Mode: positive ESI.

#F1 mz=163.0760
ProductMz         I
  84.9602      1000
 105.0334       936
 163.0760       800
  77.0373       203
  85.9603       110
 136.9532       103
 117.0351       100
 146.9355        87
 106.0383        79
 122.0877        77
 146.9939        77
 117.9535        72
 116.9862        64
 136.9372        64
The ion is C10H11O2+. May be an in-source fragment. tR 84 s.

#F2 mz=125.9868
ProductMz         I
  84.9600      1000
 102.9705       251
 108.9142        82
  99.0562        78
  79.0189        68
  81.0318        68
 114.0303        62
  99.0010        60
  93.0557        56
Reads as inorganic or metal-containing ion. tR 85 s.

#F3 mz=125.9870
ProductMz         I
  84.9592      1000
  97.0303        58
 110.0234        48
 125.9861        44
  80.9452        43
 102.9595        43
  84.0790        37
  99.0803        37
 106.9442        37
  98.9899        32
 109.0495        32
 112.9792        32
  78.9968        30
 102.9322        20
Reads as inorganic or metal-containing ion. This scan alone may not settle the call. tR 87 s.

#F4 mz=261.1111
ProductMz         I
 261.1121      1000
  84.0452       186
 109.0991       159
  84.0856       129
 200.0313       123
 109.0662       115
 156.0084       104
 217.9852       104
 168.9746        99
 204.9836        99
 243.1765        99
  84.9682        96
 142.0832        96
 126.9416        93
The ion is C13H18NaO4+. This ion alone may not settle the call. tR 87 s.

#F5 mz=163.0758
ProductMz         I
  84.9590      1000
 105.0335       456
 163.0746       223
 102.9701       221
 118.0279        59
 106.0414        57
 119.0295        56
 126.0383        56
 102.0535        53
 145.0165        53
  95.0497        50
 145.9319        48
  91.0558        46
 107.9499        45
The ion is C10H11O2+. May be an in-source fragment. Some main peaks are unassigned, so the spectrum may be mixed. tR 88 s.

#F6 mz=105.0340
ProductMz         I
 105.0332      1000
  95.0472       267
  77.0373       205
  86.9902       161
Tentative composition C7H5O+. This scan alone may not settle the call. tR 88 s.

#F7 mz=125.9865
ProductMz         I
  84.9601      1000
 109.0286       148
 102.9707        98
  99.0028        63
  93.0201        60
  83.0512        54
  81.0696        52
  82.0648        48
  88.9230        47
Reads as inorganic or metal-containing ion. tR 89 s.

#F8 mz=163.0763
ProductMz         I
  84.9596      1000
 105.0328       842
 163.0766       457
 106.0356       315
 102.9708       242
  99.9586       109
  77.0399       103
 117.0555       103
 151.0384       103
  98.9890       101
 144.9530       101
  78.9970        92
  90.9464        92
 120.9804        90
The ion is C10H11O2+. May be an in-source fragment. Some main peaks are unassigned, so the spectrum may be mixed. tR 89 s.

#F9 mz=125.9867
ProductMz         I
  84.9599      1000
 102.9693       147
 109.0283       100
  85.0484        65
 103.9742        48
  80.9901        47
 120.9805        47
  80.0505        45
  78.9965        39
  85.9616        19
Probably not a sample metabolite as such: calcium adduct ion, CaC3H4NO2+. tR 90 s.

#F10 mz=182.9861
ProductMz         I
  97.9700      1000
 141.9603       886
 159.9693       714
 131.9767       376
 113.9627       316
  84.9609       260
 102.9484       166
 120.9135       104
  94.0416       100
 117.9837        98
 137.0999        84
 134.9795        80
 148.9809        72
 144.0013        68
Reads as inorganic or metal-containing ion. tR 90 s.

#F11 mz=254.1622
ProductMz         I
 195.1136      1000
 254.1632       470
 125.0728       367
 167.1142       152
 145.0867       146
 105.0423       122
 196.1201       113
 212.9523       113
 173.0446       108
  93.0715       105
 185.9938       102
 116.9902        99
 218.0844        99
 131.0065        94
Tentative composition C10H24NO6+. This spectrum alone may not be enough to confirm it. Some main peaks are unassigned, so the spectrum may be mixed. tR 90 s.

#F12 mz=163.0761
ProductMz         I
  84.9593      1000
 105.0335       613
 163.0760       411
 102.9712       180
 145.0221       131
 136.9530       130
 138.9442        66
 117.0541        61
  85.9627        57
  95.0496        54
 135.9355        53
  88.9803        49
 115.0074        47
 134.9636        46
The ion is C10H11O2+. Some main peaks are unassigned, so the spectrum may be mixed. tR 91 s.

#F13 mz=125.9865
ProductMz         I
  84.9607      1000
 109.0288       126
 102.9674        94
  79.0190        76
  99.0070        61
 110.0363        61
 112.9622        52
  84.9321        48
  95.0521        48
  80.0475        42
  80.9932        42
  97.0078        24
Reads as inorganic or metal-containing ion. This scan alone may not settle the call. tR 91 s.

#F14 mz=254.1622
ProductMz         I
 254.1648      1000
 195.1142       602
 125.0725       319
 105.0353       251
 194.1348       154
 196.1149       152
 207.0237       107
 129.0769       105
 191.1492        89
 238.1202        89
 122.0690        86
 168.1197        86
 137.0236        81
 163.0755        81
By mass alone: 125.0725 C6H9N2O+. Tentative formulas, best first: C11H20N5O2+ (score 0.21, explains 46%). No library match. tR 92 s.

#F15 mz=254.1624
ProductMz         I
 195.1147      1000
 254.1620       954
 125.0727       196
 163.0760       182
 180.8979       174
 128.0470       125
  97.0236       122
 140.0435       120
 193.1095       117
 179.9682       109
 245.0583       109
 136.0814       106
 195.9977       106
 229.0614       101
By mass alone: 125.0727 C6H9N2O+. Formula: undetermined. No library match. tR 93 s.

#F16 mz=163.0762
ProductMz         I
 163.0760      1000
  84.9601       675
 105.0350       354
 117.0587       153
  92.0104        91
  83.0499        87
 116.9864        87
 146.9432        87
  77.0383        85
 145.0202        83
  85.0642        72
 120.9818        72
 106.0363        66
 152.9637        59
C10H11O2+; most likely C10H10O2 as [M+H]+. No structure assigned. tR 95 s.

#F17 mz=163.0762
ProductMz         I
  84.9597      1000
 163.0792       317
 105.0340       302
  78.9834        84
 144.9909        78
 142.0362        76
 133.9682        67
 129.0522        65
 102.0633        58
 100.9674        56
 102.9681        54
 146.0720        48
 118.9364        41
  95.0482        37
The ion is C10H11O2+. Some main peaks are unassigned, so the spectrum may be mixed. tR 96 s.

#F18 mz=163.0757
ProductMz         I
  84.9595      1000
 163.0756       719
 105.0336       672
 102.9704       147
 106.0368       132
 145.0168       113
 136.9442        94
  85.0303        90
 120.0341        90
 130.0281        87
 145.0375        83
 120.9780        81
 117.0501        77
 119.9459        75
The ion is C10H11O2+. tR 97 s.

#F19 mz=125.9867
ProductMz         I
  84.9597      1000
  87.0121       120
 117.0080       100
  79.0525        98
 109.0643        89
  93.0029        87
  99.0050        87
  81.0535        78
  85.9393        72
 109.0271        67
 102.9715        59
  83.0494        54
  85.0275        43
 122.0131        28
Reads as inorganic or metal-containing ion. This scan alone may not settle the call. tR 98 s.

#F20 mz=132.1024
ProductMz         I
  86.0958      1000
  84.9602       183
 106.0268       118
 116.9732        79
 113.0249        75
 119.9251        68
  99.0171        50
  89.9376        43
Losses from the precursor: CH2O2 to 86.0958. C6H14NO2+; most likely C6H13NO2 as [M+H]+. No structure assigned. Likely class: Carboxylic acids and derivatives. This scan alone may not settle the call. tR 98 s.
Candidates for C6H13NO2 [M+H]+, with the chance of each: Isoleucine, CCC(C)C(N)C(=O)O, p=30% | Leucine, CC(C)CC(N)C(=O)O, p=3% | something else, p=67%

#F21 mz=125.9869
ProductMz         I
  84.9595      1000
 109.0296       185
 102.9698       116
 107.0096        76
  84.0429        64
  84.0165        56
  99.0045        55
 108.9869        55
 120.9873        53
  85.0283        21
Reads as inorganic or metal-containing ion. This scan alone may not settle the call. tR 99 s.

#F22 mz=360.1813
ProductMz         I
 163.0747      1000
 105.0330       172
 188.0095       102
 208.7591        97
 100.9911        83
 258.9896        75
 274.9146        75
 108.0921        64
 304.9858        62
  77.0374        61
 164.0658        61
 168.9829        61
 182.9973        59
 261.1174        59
The ion is C20H26NO5+. This scan alone may not settle the call. tR 100 s.

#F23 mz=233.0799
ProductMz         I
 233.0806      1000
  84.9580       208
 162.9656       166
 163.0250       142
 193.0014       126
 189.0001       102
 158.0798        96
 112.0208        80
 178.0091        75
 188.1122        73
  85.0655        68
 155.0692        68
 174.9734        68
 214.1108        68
Tentative composition C11H14NaO4+. This ion alone may not settle the call. tR 101 s.

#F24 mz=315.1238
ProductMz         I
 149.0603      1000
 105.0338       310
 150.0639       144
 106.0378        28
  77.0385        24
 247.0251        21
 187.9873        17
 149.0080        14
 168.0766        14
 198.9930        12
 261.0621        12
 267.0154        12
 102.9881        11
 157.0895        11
Tentatively Diethylene glycol dibenzoate, O=C(OCCOCCOC(=O)c1ccccc1)c1ccccc1 (C18H18O5, [M+H]+). This ion alone may not settle the call. tR 102 s.

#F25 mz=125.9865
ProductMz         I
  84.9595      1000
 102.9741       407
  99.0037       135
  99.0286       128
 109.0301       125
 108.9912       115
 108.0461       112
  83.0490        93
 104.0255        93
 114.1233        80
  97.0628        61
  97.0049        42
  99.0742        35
Reads as inorganic or metal-containing ion. This scan alone may not settle the call. tR 103 s.

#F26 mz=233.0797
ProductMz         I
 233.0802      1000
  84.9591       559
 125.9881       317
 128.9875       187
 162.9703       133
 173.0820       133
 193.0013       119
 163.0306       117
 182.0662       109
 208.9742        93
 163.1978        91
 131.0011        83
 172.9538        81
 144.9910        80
The ion is C11H14NaO4+. This ion alone may not settle the call. Some main peaks are unassigned, so the spectrum may be mixed. tR 103 s.

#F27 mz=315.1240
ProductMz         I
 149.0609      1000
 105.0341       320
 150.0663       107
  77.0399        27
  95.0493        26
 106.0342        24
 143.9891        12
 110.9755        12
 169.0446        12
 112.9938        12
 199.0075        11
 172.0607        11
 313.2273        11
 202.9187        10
[M+H]+ of C18H18O5, probably Diethylene glycol dibenzoate, O=C(OCCOCCOC(=O)c1ccccc1)c1ccccc1. tR 103 s.
Candidates for C18H18O5 [M+H]+, with the chance of each: Diethylene glycol dibenzoate, O=C(OCCOCCOC(=O)c1ccccc1)c1ccccc1, p=84% | something else, p=16%

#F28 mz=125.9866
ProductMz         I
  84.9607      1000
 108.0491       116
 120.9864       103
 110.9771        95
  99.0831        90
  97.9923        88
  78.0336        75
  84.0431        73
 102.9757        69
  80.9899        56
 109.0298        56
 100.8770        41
Probably not a sample metabolite as such: calcium adduct ion, CaC3H4NO2+. tR 105 s.

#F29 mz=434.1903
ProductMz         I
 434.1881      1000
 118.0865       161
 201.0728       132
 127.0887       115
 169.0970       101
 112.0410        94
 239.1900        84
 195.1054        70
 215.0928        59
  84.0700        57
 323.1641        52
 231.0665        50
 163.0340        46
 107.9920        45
By mass alone: 118.0865 C5H12NO2+, 112.0410 C5H6NO2+. Formula: undetermined. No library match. tR 105 s.

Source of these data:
Sample origin: Homo sapiens
Mass spectrometer: maXis
Clinical group: born by C-section
Extract: 90% EtOH
Treatment: antibiotic use within <1 month
Material: stool
Study: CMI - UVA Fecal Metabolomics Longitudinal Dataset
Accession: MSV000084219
